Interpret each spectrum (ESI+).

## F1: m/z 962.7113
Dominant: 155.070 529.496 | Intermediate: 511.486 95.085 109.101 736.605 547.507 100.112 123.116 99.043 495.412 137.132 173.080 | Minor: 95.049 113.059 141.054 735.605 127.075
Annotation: By mass alone: 173.080 C8H13O4+, 155.070 C8H11O3+, 141.054 C7H9O3+, 137.132 C10H17+, 127.075 C7H11O2+, 123.116 C9H15+, 113.059 C6H9O2+, 109.101 C8H13+, 100.112 C6H14N+, 95.085 C7H11+. No confident formula. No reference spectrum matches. It comes off at 17.6 min.

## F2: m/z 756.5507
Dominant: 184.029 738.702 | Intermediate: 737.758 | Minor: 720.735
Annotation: Ion formula probably C42H79NO8P+. A better scan would help confirm this. It comes off at 17.6 min.

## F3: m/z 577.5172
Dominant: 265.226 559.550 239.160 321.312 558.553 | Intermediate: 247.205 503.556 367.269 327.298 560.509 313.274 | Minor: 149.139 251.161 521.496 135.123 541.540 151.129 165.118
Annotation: Composition C37H69O4+; not identified further. A better scan would help confirm this. Some main peaks are unassigned, so the spectrum may be mixed. It comes off at 17.8 min.

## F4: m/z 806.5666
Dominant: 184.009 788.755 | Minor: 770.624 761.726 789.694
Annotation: Ion formula probably C46H81NO8P+. A better scan would help confirm this. It comes off at 17.7 min.

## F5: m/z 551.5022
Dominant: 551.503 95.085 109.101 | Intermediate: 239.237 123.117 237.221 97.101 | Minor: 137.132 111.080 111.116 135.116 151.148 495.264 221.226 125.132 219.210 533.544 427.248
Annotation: Composition C35H67O4+; not identified further. Likely class: Glycerolipids. Estimated probability 1.00. It comes off at 17.7 min.
Fragment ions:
  95.085 = C7H11+
  97.101 = C7H13+
  109.101 = C8H13+
  111.080 = C7H11O+
  111.116 = C8H15+
  123.117 = C9H15+
  125.132 = C9H17+
  135.116 = C10H15+
  137.132 = C10H17+
  151.148 = C11H19+
  219.210 = C16H27+
  221.226 = C16H29+
  237.221 = C16H29O+
  239.237 = C16H31O+
  551.503 = C35H67O4+ precursor

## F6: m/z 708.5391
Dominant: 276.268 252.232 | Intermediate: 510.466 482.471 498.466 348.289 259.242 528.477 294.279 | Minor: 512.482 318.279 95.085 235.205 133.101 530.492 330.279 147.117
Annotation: A weak lead: HexCer 35:4;O2, C41H73NO8, [M+H]+. Estimated probability 0.64. It comes off at 17.7 min.
Fragment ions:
  95.085 = C7H11+
  133.101 = C10H13+
  147.117 = C11H15+
  235.205 = C16H27O+
  252.232 = C16H30NO+
  259.242 = C19H31+
  276.268 = C19H34N+
  294.279 = C19H36NO+
  318.279 = C21H36NO+
  330.279 = C22H36NO+
  348.289 = C22H38NO2+
  482.471 = C34H60N+
  498.466 = C34H60NO+
  510.466 = C35H60NO+
  512.482 = C35H62NO+
  528.477 = C35H62NO2+
  530.492 = C35H64NO2+

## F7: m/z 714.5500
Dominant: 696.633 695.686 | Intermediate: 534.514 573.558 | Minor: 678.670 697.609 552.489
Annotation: Ion formula probably C40H76NO9+. A better scan would help confirm this. Some main peaks are unassigned, so the spectrum may be mixed. It comes off at 17.7 min.

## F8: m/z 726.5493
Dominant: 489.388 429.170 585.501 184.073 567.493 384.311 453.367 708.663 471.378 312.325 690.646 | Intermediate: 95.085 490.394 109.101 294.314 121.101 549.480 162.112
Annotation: By mass alone: 162.112 C7H16NO3+, 121.101 C9H13+, 109.101 C8H13+, 95.085 C7H11+. No confident formula. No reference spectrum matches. It comes off at 17.7 min.

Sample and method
Source given for the study: soil microbial community
MS platform: LTQ Orbitrap Velos Pro
Treatment: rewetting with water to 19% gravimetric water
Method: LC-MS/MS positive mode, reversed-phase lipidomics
Time: 180 min after wet-up
Material: arid grassland soil
Project: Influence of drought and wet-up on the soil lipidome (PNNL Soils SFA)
